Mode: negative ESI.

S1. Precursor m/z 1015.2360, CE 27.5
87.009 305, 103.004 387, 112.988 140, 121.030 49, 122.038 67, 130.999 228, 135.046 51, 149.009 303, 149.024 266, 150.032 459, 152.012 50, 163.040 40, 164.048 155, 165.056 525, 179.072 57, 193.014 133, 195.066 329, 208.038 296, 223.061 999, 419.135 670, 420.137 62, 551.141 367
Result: Tentative composition C46H47O26-.
Assigned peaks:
  419.135 = C21H23O9-
  223.061 = C11H11O5-
  208.038 = C10H8O5-•
  195.066 = C10H11O4-
  193.014 = C9H5O5-
  179.072 = C10H11O3-
  165.056 = C9H9O3-
  164.048 = C9H8O3-•
  163.040 = C9H7O3-
  150.032 = C8H6O3-•
  149.024 = C8H5O3-
  149.009 = C4H5O6-
  135.046 = C8H7O2-
  130.999 = C4H3O5-
  121.030 = C7H5O2-
  112.988 = C4HO4-
  103.004 = C3H3O4-
  87.009 = C3H3O3-

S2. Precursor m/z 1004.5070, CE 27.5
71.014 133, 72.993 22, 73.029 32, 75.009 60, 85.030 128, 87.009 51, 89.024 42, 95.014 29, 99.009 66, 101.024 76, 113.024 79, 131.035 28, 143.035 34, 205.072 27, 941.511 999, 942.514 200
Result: Small ions: 113.024 C5H5O3-, 101.024 C4H5O3-, 99.009 C4H3O3-, 87.009 C3H3O3-, 85.030 C4H5O2-, 75.009 C2H3O3-, 71.014 C3H3O2-.

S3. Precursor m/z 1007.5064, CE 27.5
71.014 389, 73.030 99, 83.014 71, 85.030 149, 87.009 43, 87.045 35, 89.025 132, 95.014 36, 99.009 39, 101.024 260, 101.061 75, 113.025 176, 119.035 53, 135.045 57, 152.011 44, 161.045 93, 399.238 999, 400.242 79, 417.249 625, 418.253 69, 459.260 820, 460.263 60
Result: The ion is C48H79O22-.
Assigned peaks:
  459.260 = C23H39O9-
  161.045 = C6H9O5-
  135.045 = C8H7O2-
  119.035 = C4H7O4-
  113.025 = C5H5O3-
  101.061 = C5H9O2-
  101.024 = C4H5O3-
  89.025 = C3H5O3-
  87.009 = C3H3O3-
  85.030 = C4H5O2-
  83.014 = C4H3O2-
  73.030 = C3H5O2-
  71.014 = C3H3O2-

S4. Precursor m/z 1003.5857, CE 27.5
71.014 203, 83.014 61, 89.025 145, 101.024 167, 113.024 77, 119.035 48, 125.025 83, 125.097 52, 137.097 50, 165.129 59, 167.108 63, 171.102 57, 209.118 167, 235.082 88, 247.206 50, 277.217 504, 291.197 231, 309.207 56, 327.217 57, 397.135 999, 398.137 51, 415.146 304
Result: Small ions: 165.129 C11H17O-, 125.097 C8H13O-, 125.025 C6H5O3-, 113.024 C5H5O3-, 101.024 C4H5O3-, 89.025 C3H5O3-, 83.014 C4H3O2-, 71.014 C3H3O2-.

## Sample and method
Source given for the study: Pterocarpus macrocarpus
Instrument: Q Exactive
Dataset: Reference metabolome of Pterocarpus macrocarpus, several tissues, redundant spectra removed
